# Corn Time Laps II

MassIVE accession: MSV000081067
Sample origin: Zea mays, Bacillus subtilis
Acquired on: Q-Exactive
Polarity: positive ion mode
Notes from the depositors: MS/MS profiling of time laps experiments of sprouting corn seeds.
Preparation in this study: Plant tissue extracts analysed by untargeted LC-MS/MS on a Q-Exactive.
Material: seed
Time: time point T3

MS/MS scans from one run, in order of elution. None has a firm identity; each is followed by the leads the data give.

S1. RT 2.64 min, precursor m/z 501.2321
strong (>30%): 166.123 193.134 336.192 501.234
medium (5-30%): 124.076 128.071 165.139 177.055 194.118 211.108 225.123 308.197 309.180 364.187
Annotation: By mass alone: 166.123 C10H16NO+, 165.139 C10H17N2+, 128.071 C6H10NO2+, 124.076 C7H10NO+.

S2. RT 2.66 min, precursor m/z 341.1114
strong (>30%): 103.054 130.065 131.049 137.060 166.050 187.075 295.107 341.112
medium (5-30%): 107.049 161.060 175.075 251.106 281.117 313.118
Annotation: Precursor loses CO to 313.118, CH2O2 to 295.107. By mass alone: 130.065 C9H8N+, 103.054 C8H7+. Often a marker: 130.065 (indole methylene); isomers are possible. Formula candidates: C18H17N2O5+ (93% of fragment height).

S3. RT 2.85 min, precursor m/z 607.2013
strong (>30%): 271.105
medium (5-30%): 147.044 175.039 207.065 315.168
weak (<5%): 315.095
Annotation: Formula candidates: C23H36N4O13P+ (100% of fragment height).

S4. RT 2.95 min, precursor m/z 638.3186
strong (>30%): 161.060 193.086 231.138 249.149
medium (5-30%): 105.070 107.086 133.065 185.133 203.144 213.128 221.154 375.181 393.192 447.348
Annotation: By mass alone: 107.086 C8H11+, 105.070 C8H9+. Formula candidates: C32H48NO12+ (100% of fragment height).

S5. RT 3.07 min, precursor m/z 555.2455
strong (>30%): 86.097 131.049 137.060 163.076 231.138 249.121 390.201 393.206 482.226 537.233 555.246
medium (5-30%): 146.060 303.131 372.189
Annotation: Precursor loses H2O to 537.233, C12H20O10 to 231.138. By mass alone: 86.097 C5H12N+. Often a marker: 86.097 (leucine or isoleucine immonium); isomers are possible. Formula candidates: C28H35N4O8+ (100% of fragment height).

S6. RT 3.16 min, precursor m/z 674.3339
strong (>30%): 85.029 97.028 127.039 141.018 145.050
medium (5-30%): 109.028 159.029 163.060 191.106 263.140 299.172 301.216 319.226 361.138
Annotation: C32H52NO14+; most likely C32H48O14 as [M+NH4]+. No structure assigned. (p = 0.77).
Fragment ions: 361.138 = C15H23NO9+•; 319.226 = C20H31O3+; 301.216 = C20H29O2+; 299.172 = C15H25NO5+•; 191.106 = C12H15O2+; 163.060 = C6H11O5+; 159.029 = C6H7O5+; 145.050 = C6H9O4+; 141.018 = C6H5O4+; 127.039 = C6H7O3+; 109.028 = C6H5O2+; 97.028 = C5H5O2+; 85.029 = C4H5O2+

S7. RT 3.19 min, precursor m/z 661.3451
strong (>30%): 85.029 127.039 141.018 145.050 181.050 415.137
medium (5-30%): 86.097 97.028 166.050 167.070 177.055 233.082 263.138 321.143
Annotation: By mass alone: 127.039 C6H7O3+, 86.097 C5H12N+, 85.029 C4H5O2+.

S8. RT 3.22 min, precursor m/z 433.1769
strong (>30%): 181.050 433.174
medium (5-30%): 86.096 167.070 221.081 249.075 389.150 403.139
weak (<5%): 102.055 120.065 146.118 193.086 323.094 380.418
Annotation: By mass alone: 120.065 C4H10NO3+, 102.055 C4H8NO2+, 86.096 C5H12N+. Often a marker: 86.096 (leucine or isoleucine immonium); isomers are possible.

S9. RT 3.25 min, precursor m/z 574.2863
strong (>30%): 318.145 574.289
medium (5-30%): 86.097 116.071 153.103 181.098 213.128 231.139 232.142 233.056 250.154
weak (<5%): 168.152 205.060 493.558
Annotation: By mass alone: 153.103 C8H13N2O+, 116.071 C5H10NO2+, 86.097 C5H12N+. Often a marker: 86.097 (leucine or isoleucine immonium); isomers are possible.

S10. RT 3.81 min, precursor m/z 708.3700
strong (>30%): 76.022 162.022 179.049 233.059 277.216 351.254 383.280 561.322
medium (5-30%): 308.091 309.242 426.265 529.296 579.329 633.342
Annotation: Precursor loses C5H7NO3 to 579.329.

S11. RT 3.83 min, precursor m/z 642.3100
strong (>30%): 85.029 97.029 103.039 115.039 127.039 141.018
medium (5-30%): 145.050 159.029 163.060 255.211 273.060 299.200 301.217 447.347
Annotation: By mass alone: 127.039 C6H7O3+, 115.039 C5H7O3+, 103.039 C4H7O3+, 97.029 C5H5O2+, 85.029 C4H5O2+. Formula candidates: C31H48NO13+ (100% of fragment height).

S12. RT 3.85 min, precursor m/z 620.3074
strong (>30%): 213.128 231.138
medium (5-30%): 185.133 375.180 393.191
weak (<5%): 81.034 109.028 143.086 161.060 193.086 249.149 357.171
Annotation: Best ion formula, uncertain: C32H46NO11+. (p = 0.51).
Fragment ions: 393.191 = C21H29O7+; 375.180 = C21H27O6+; 357.171 = C21H25O5+; 231.138 = C15H19O2+; 213.128 = C15H17O+; 185.133 = C14H17+
Ranked candidates for C32H42O11 [M+NH4]+: CCCCCOC1CC(C)(O)C23OC(C)(C)C(CC(OC(=O)c4ccco4)C2(C)C1OC(C)=O)C3OC(=O)c1ccco1, p=0.34; CCCC(C)OC1CC(C)(O)C23OC(C)(C)C(CC(OC(=O)c4ccco4)C2(C)C1OC(C)=O)C3OC(=O)c1ccco1, p=0.09; not listed, p=0.57

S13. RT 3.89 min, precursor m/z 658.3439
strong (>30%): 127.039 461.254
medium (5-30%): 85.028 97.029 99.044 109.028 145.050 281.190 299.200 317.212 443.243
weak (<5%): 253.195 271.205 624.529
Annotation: Best ion formula, uncertain: C32H52NO13+. (p = 0.70).
Fragment ions: 461.254 = C26H37O7+ (C6H15NO6 lost); 317.212 = C20H29O3+; 299.200 = C20H27O2+; 281.190 = C20H25O+; 271.205 = C19H27O+; 253.195 = C19H25+; 145.050 = C6H9O4+; 127.039 = C6H7O3+; 109.028 = C6H5O2+; 99.044 = C5H7O2+; 97.029 = C5H5O2+; 85.028 = C4H5O2+

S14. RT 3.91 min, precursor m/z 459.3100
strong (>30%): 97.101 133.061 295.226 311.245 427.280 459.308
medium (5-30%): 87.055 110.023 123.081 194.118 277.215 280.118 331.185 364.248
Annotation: By mass alone: 123.081 C8H11O+, 110.023 C5H4NO2+, 97.101 C7H13+, 87.055 C3H7N2O+.

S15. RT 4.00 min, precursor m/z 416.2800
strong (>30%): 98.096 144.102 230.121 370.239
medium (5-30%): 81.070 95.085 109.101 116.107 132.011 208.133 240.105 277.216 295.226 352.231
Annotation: Precursor loses C2H6O to 370.239. By mass alone: 144.102 C7H14NO2+, 109.101 C8H13+, 98.096 C6H12N+, 95.085 C7H11+, 81.070 C6H9+.
